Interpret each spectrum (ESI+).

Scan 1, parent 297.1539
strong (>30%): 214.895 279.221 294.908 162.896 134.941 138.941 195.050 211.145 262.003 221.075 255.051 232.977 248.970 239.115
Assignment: No annotation. It comes off at 5.6 min.

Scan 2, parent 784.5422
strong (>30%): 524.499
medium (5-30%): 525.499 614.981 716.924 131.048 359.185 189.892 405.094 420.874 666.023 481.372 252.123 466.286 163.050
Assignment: Tentative composition C39H79NO12P+. This scan alone may not settle the call. It comes off at 6.7 min.

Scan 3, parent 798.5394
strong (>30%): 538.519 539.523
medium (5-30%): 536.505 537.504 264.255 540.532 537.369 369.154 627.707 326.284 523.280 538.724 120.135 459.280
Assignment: Tentatively the lipid SHexCer 34:0;O3 (C40H79NO12S, [M+H]+). This scan alone may not settle the call. It comes off at 6.7 min.

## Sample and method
MS platform: maXis
Study design: Evaluation of a fecal sampling kit by LC-MS, comparing swab storage solutions of 95% versus 100% ethanol. Kit components (swabs, solutions) and solvents were run as blanks alongside human fecal swab samples.
Sample: run type: blank
Dataset: 20200205 FecalKit LCMS Evaluation
MassIVE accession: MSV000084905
